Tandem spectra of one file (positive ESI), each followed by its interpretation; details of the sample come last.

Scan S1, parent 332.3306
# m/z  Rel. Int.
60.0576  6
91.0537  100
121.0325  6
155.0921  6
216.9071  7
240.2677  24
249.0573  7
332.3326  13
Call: Tentatively Benzyl-dimethyl-tetradecylammonium, CCCCCCCCCCCCCC[N+](C)(C)Cc1ccccc1 or a related isomer (C23H42N, [M]+). Class: Benzene and substituted derivatives. (p = 0.55). Eluted at 73 s.
Ranked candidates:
Benzyl-dimethyl-tetradecylammonium, CCCCCCCCCCCCCC[N+](C)(C)Cc1ccccc1 as [M]+, p=55%
Piptamine(antibiotic), CCCCCCCCCCCCCCCN(C)Cc1ccccc1 as [M+H]+, p=5%
not listed, p=40%
Peaks:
91.0537 C7H7+
240.2677 C16H34N+ (C7H8 lost)
332.3326 C23H42N+ precursor

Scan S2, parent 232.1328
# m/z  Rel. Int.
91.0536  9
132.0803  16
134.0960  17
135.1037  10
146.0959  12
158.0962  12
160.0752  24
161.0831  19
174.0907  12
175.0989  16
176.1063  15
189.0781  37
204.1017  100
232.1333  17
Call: Composition C14H18NO2+; not identified further. (p = 0.99). Eluted at 59 s.
Ranked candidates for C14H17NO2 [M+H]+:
6-ethoxy-2,2,4-trimethylquinolin-8-one, CCOC1=CC(=O)C2=NC(C)(C)C=C(C)C2=C1, p=16%
not listed, p=84%
Peaks:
91.0536 C7H7+
132.0803 C9H10N+
134.0960 C9H12N+ (C5H6O2 lost)
146.0959 C10H12N+ (C4H6O2 lost)
158.0962 C11H12N+ (C3H6O2 lost)
160.0752 C10H10NO+ (C4H8O lost)
161.0831 C10H11NO+•
174.0907 C11H12NO+ (C3H6O lost)
175.0989 C11H13NO+•
176.1063 C11H14NO+ (C3H4O lost)
189.0781 C11H11NO2+•
232.1333 C14H18NO2+ precursor

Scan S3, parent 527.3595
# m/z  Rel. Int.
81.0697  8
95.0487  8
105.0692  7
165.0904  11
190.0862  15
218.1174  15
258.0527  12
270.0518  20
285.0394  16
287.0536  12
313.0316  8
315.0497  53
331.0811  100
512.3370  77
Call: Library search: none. Formula: undetermined. Fragments with one fitting formula: 165.0904 C10H13O2+, 105.0692 C8H9+, 95.0487 C6H7O+, 81.0697 C6H9+. Eluted at 65 s.

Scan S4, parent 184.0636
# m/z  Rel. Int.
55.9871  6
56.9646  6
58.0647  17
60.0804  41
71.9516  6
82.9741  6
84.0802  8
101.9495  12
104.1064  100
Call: [M]+ of C5H14NO4S; best candidate, uncertain: choline sulfate, C[N+](C)(C)CCOS(=O)(=O)[O-]. Class: Organic sulfuric acids and derivatives. (p = 0.66). Eluted at 193 s.
Ranked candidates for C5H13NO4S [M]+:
choline sulfate, C[N+](C)(C)CCOS(=O)(=O)[O-], p=66%
not listed, p=34%
Peaks:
58.0647 C3H8N+
60.0804 C3H10N+
84.0802 C5H10N+ (H4O4S lost)
104.1064 C5H14NO+ (SO3 lost)

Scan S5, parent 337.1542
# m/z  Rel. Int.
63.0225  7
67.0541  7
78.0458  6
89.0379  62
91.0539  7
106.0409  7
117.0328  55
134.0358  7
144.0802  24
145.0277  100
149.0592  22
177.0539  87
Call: Likely COc1cc(C=CC(=O)NCCc2c[nH]c3ccccc23)ccc1O (C20H20N2O3, [M+H]+). (p = 0.74). Eluted at 60 s.
Ranked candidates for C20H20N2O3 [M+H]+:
COc1cc(C=CC(=O)NCCc2c[nH]c3ccccc23)ccc1O, p=74%
not listed, p=26%
Peaks:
63.0225 C5H3+
67.0541 C5H7+
89.0379 C7H5+
91.0539 C7H7+ benzyl/tropylium
117.0328 C8H5O+
144.0802 C10H10N+
145.0277 C9H5O2+
149.0592 C9H9O2+
177.0539 C10H9O3+ feruloyl acylium

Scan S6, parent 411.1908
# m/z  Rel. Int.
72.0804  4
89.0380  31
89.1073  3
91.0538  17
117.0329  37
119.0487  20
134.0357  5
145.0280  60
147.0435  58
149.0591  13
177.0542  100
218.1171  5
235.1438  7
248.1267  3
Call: Likely COc1cc(C=CC(=O)NCCCCNC(=O)C=Cc2ccc(O)cc2)ccc1O (C23H26N2O5, [M+H]+). Class: Cinnamic acids and derivatives. (p = 0.72). Eluted at 66 s.
Ranked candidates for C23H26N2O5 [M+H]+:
COc1cc(C=CC(=O)NCCCCNC(=O)C=Cc2ccc(O)cc2)ccc1O, p=72%
Coumaroyl feruloylputrescine, COc1cc(C=CC(=O)N(CCCCN)C(=O)C=Cc2ccc(O)cc2)ccc1O, p=4%
not listed, p=24%
Peaks:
72.0804 C4H10N+
89.0380 C7H5+
91.0538 C7H7+ benzyl/tropylium
117.0329 C8H5O+
119.0487 C8H7O+
145.0280 C9H5O2+
147.0435 C9H7O2+ coumaroyl acylium
149.0591 C9H9O2+
177.0542 C10H9O3+ feruloyl acylium
218.1171 C13H16NO2+

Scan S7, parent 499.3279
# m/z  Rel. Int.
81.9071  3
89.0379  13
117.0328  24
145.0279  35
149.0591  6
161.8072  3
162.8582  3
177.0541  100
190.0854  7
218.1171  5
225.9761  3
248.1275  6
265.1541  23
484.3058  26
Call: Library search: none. Tentative formulas, best first: C26H48N2O5P+ 0.16. Fragments with one fitting formula: 89.0379 C7H5+. Eluted at 65 s.

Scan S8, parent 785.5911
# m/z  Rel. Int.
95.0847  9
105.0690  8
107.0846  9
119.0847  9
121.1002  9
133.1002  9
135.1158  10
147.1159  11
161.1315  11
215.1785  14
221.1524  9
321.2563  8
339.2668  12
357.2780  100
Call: Composition C48H81O8+; not identified further. Eluted at 154 s.

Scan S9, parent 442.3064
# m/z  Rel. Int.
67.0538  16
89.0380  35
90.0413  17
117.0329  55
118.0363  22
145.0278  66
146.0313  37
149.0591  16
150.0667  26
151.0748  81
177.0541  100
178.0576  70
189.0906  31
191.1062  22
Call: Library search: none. Formula: undetermined. Fragments with one fitting formula: 151.0748 C9H11O2+, 89.0380 C7H5+, 67.0538 C5H7+. Eluted at 64 s.

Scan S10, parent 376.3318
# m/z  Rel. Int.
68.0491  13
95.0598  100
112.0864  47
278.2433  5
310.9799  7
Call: Ion C23H42N3O+, likely [M+H]+ of C23H41N3O; structure open. Class: Fatty Acyls. (p = 0.90). Eluted at 62 s.
Ranked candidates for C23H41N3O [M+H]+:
histamine-C18:1, CCCCCCCCC=CCCCCCCCC(=O)NCCc1ncc[nH]1, p=15%
not listed, p=85%
Peaks:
68.0491 C4H6N+
95.0598 C5H7N2+
112.0864 C5H10N3+

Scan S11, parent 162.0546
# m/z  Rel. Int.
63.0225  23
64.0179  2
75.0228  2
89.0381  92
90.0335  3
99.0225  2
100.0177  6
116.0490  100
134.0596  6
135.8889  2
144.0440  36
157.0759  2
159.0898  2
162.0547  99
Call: [M+H]+ of C9H7NO2; best candidate, uncertain: 2,4-Quinolinediol, Oc1cc(O)c2ccccc2n1. Class: Quinolines and derivatives. (p = 0.62). Eluted at 79 s.
Ranked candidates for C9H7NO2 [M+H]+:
2,4-Quinolinediol, Oc1cc(O)c2ccccc2n1, p=62%
2,8-Quinolinediol, O=c1ccc2cccc(O)c2[nH]1, p=4%
not listed, p=34%
Peaks:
63.0225 C5H3+ (C4H5NO2 lost)
89.0381 C7H5+ (C2H3NO2 lost)
116.0490 C8H6N+ (CH2O2 lost)
134.0596 C8H8NO+ (CO lost)
144.0440 C9H6NO+ (H2O lost)
162.0547 C9H8NO2+ precursor

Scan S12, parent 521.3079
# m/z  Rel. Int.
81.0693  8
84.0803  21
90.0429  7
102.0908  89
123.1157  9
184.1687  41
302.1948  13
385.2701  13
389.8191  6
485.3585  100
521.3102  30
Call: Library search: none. Formula: undetermined. Fragments with one fitting formula: 123.1157 C9H15+, 102.0908 C5H12NO+, 84.0803 C5H10N+, 81.0693 C6H9+. Possible markers: 84.0803 (lysine or pipecolate immonium). Eluted at 60 s.

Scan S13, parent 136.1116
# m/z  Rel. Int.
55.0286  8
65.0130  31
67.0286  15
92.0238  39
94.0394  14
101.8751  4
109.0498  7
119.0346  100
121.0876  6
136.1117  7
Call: Composition C9H14N+; not identified further. Much of the strong signal is not assigned to this ion. Eluted at 174 s.

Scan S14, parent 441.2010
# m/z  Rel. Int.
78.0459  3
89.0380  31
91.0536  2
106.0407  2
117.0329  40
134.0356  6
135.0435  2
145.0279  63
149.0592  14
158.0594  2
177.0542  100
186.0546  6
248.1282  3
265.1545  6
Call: Likely Diferuloyl putrescine, COc1cc(C=CC(=O)NCCCCNC(=O)C=Cc2ccc(O)c(OC)c2)ccc1O (C24H28N2O6, [M+H]+). Class: Cinnamic acids and derivatives. (p = 0.85). Eluted at 65 s.
Ranked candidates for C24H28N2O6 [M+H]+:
Diferuloyl putrescine, COc1cc(C=CC(=O)NCCCCNC(=O)C=Cc2ccc(O)c(OC)c2)ccc1O, p=85%
not listed, p=15%
Peaks:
89.0380 C7H5+
117.0329 C8H5O+
145.0279 C9H5O2+
149.0592 C9H9O2+
177.0542 C10H9O3+ feruloyl acylium
186.0546 C11H8NO2+

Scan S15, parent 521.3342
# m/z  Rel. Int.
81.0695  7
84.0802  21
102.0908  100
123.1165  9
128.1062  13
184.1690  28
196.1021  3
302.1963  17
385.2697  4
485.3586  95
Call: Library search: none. Formula: undetermined. Fragments with one fitting formula: 128.1062 C7H14NO+, 123.1165 C9H15+, 102.0908 C5H12NO+, 84.0802 C5H10N+, 81.0695 C6H9+. Possible markers: 84.0802 (lysine or pipecolate immonium). Eluted at 61 s.

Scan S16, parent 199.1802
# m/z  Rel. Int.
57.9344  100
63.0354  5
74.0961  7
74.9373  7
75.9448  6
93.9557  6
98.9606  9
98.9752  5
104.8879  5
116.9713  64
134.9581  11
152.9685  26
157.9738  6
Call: Reads as inorganic or metal-containing ion. (p = 0.80). Eluted at 98 s.

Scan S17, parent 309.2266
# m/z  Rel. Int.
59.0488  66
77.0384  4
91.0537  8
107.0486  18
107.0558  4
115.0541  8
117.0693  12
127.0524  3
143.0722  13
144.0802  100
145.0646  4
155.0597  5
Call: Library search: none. Formula: undetermined. Fragments with one fitting formula: 107.0486 C7H7O+, 91.0537 C7H7+, 59.0488 C3H7O+. Eluted at 61 s.

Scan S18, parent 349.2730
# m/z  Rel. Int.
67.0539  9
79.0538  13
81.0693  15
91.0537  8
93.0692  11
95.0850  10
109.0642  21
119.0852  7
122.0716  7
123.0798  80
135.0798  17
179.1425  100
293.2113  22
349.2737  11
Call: Ion C22H37O3+, likely [M+H]+ of C22H36O3; structure open. (p = 0.70). Eluted at 65 s.
Ranked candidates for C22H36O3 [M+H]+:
12,15-Epoxy-13,14-dimethyleicosa-10,12,14-trienoic acid, CCCCCc1oc(C=CCCCCCCCCC(=O)O)c(C)c1C, p=42%
not listed, p=58%
Peaks:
67.0539 C5H7+
79.0538 C6H7+
81.0693 C6H9+
91.0537 C7H7+
93.0692 C7H9+
95.0850 C7H11+
109.0642 C7H9O+
119.0852 C9H11+
123.0798 C8H11O+
135.0798 C9H11O+
179.1425 C12H19O+
349.2737 C22H37O3+ precursor

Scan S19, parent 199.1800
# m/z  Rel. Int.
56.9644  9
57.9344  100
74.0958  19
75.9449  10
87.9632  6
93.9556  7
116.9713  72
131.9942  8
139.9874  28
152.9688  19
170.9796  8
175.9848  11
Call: Reads as inorganic or metal-containing ion. (p = 0.80). Eluted at 69 s.

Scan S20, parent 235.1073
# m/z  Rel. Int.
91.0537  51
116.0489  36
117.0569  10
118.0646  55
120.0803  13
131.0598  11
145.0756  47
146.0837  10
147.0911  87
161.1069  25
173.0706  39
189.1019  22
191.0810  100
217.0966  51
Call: [M+H]+ of C12H14N2O3; best candidate, uncertain: 4-(2-hydroxyethyl)-6,7-dimethyl-1H-quinoxaline-2,3-dione, Cc1cc2[nH]c(=O)c(=O)n(CCO)c2cc1C. (p = 0.57). Eluted at 82 s.
Ranked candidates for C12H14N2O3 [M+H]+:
4-(2-hydroxyethyl)-6,7-dimethyl-1H-quinoxaline-2,3-dione, Cc1cc2[nH]c(=O)c(=O)n(CCO)c2cc1C, p=57%
not listed, p=43%
Peaks:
91.0537 C7H7+
116.0489 C8H6N+
118.0646 C8H8N+
120.0803 C8H10N+
131.0598 C8H7N2+
145.0756 C9H9N2+ (C3H6O3 lost)
147.0911 C9H11N2+ (C3H4O3 lost)
161.1069 C10H13N2+ (C2H2O3 lost)
173.0706 C10H9N2O+ (C2H6O2 lost)
189.1019 C11H13N2O+ (CH2O2 lost)
191.0810 C10H11N2O2+ (C2H4O lost)
217.0966 C12H13N2O2+ (H2O lost)

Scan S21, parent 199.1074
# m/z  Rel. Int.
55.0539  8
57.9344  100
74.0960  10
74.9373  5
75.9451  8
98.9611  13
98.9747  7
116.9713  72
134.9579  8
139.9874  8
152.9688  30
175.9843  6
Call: Ion formula probably C9H15N2O3+. This spectrum alone may not be enough to confirm it. Much of the strong signal is not assigned to this ion. Eluted at 125 s.

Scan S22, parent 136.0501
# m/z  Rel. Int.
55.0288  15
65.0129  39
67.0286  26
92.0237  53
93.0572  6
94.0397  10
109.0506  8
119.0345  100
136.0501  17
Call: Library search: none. Formula: undetermined. Mass differences fit C2H2O to 94.0397. Fragments with one fitting formula: 94.0397 C4H4N3+, 92.0237 C4H2N3+, 67.0286 C3H3N2+, 55.0288 C2H3N2+. Eluted at 176 s.

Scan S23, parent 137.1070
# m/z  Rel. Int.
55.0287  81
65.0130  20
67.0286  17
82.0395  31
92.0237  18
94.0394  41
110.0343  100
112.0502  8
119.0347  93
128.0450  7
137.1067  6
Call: Ion formula probably C8H13N2+. Eluted at 206 s.

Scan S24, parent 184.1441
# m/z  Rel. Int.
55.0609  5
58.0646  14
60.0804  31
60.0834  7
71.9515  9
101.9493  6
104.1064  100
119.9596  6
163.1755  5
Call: [M]+ of C9H18N3O; best candidate, uncertain: 2-(1H-imidazol-5-ylmethoxy)ethyl-trimethylazanium, C[N+](C)(C)CCOCc1cnc[nH]1. (p = 0.52). Eluted at 193 s.
Ranked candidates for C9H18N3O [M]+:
2-(1H-imidazol-5-ylmethoxy)ethyl-trimethylazanium, C[N+](C)(C)CCOCc1cnc[nH]1, p=52%
not listed, p=48%
Peaks:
58.0646 C3H8N+
60.0804 C3H10N+
104.1064 C5H14NO+ (C4H4N2 lost)

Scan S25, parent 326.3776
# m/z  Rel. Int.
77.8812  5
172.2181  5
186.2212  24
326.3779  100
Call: Tentatively Didecyl-dimethylammonium, CCCCCCCCCC[N+](C)(C)CCCCCCCCCC or a related isomer (C22H48N, [M]+). Class: Organonitrogen compounds. (p = 0.62). Eluted at 71 s.
Ranked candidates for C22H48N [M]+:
Didecyl-dimethylammonium, CCCCCCCCCC[N+](C)(C)CCCCCCCCCC, p=62%
not listed, p=38%
Peaks:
186.2212 C12H28N+
326.3779 C22H48N+ precursor

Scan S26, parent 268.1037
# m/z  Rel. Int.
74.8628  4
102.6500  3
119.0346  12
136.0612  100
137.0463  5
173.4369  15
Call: Likely Adenosine, Nc1ncnc2c1ncn2C1OC(CO)C(O)C1O (C10H13N5O4, [M+H]+). Class: Purine nucleosides. (p = 0.84). Eluted at 191 s.
Ranked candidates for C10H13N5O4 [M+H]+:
Adenosine, Nc1ncnc2c1ncn2C1OC(CO)C(O)C1O, p=84%
not listed, p=16%
Peaks:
119.0346 C5H3N4+
136.0612 C5H6N5+ protonated adenine

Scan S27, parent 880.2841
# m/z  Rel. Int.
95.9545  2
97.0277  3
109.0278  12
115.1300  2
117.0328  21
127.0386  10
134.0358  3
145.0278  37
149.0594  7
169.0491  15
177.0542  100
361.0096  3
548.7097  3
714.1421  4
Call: Tentatively COc1cc(C=CC(=O)OCC2OC(COC(C)=O)(OC3OC(COC(C)=O)C(O)C(OC(C)=O)C3OC(C)=O)C(OC(=O)C=Cc3ccc(O)c(OC)c3)C2O)ccc1O or a related isomer (C40H46O21, [M+NH4]+). Class: Carboxylic acids and derivatives. (p = 0.53). Eluted at 61 s.
Ranked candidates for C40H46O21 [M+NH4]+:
COc1cc(C=CC(=O)OCC2OC(COC(C)=O)(OC3OC(COC(C)=O)C(OC(C)=O)C(O)C3OC(C)=O)C(OC(=O)C=Cc3ccc(O)c(OC)c3)C2O)ccc1O, p=30%
COc1cc(C=CC(=O)OCC2OC(COC(C)=O)(OC3OC(COC(C)=O)C(O)C(OC(C)=O)C3OC(C)=O)C(OC(=O)C=Cc3ccc(O)c(OC)c3)C2O)ccc1O, p=19%
COc1cc(C=CC(=O)OCC2OC(COC(C)=O)(OC3OC(COC(C)=O)C(OC(C)=O)C(OC(C)=O)C3O)C(OC(=O)C=Cc3ccc(O)c(OC)c3)C2O)ccc1O, p=9%
not listed, p=42%
Peaks:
109.0278 C6H5O2+
117.0328 C8H5O+
127.0386 C6H7O3+
145.0278 C9H5O2+
149.0594 C9H9O2+
169.0491 C8H9O4+
177.0542 C10H9O3+

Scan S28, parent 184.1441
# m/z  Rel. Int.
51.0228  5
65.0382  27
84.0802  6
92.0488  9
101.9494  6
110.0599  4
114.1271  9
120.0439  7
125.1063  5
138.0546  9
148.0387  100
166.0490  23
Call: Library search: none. Formula: undetermined. Fragments with one fitting formula: 114.1271 C7H16N+, 84.0802 C5H10N+, 65.0382 C5H5+, 51.0228 C4H3+. Eluted at 81 s.

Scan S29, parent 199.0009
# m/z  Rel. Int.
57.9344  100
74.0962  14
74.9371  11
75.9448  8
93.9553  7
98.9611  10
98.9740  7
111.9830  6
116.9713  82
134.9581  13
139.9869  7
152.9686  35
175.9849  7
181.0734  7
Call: Reads as inorganic or metal-containing ion. (p = 0.80). Eluted at 103 s.

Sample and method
MS platform: Orbitrap ID-X
Run type: pooled QC
Method: MS2 acquisition, positive mode, Orbitrap ID-X
Project: Cold Spring Harbor metabolomics course Fecal,cecal,embryo mouse data
Repository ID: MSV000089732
